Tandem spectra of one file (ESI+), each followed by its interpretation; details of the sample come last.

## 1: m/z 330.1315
330.1315; 100 "C16H21NNaO5+ precursor"
297.1695; 11
277.1433; 8 "C16H21O4+ (loss of NNaO)"
209.1172; 13 "C12H17O3+"
191.1067; 9 "C12H15O2+"
183.1016; 8 "C10H15O3+"
165.0912; 8 "C10H13O2+"
153.0910; 9 "C9H13O2+"
151.0756; 13 "C9H11O2+"
149.0599; 21 "C9H9O2+"
137.0600; 18 "C8H9O2+"
135.0805; 8 "C9H11O+"
125.0599; 13 "C7H9O2+"
109.0649; 14 "C7H9O+"
107.0492; 32 "C7H7O+"
99.0441; 13 "C5H7O2+"
95.0854; 9 "C7H11+"
95.0492; 11 "C6H7O+"
91.8898; 11
85.0649; 8 "C5H9O+"
81.0336; 9 "C5H5O+"
71.0494; 15 "C4H7O+"
-> Tentative composition C16H21NNaO5+. This ion alone may not settle the call. Confidence 0.77. Retention time: 2.9 min.

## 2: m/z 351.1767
351.1783; 89 "C17H28NaO6+ precursor"
333.2246; 11
333.2046; 12
333.1673; 9 "C17H26NaO5+ (loss of H2O)"
332.2224; 24
293.1361; 15 "C14H22NaO5+ (loss of C3H6O)"
236.0974; 11
235.0939; 100 "C11H16NaO4+"
217.0813; 20
166.0867; 12
137.0600; 7 "C8H9O2+"
116.0708; 8
113.0599; 7 "C6H9O2+"
109.0650; 14 "C7H9O+"
99.0443; 8 "C5H7O2+"
91.8889; 10
90.9767; 8
85.8850; 6
85.0287; 7 "C4H5O2+"
81.0699; 9 "C6H9+"
81.0337; 10 "C5H5O+"
-> Likely formula C17H28O6 ([M+Na]+, ion C17H28NaO6+). A better scan would help confirm this. Confidence 0.78. Retention time: 3.2 min.

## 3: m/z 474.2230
440.1906; 14
439.1863; 44 "C24H27N2O6+ (loss of H2O + NH3)"
414.2103; 11
413.2077; 34 "C23H29N2O5+ (loss of CH3NO2)"
412.1945; 16
411.1914; 48 "C23H27N2O5+ (loss of CH5NO2)"
396.1810; 9 "C23H26NO5+ (loss of CH6N2O2)"
333.1440; 33 "C17H21N2O5+"
298.1158; 11
297.1122; 47 "C18H17O4+"
256.1051; 9
255.1016; 57 "C16H15O3+"
223.0755; 8 "C15H11O2+"
219.0653; 51 "C12H11O4+"
177.0549; 9 "C10H9O3+"
133.0861; 13
115.0867; 100 "C5H11N2O+"
107.0493; 18 "C7H7O+"
98.0601; 49 "C5H8NO+"
89.0598; 37
72.0811; 69 "C4H10N+"
70.0654; 7 "C4H8N+"
-> Tentative composition C24H32N3O7+. A better scan would help confirm this. Confidence 0.65. Retention time: 2.9 min.

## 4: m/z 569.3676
347.7620; 7
343.3601; 7
270.2141; 13
269.2112; 49 "C16H29O3+"
252.2042; 18
251.2007; 100 "C16H27O2+"
233.1901; 22 "C16H25O+"
215.1794; 26 "C16H23+"
137.0964; 11 "C9H13O+"
135.1172; 9 "C10H15+"
133.1014; 12 "C10H13+"
123.1169; 10 "C9H15+"
121.1398; 6
121.1015; 11 "C9H13+"
109.1012; 33 "C8H13+"
97.1013; 10 "C7H13+"
95.0856; 49 "C7H11+"
89.0621; 7
85.0648; 7 "C5H9O+"
81.0700; 26 "C6H9+"
69.0701; 7 "C5H9+"
67.0546; 9 "C5H7+"
-> Likely formula C31H52O9 ([M+H]+, ion C31H53O9+). Confidence 0.76. Retention time: 3.8 min.
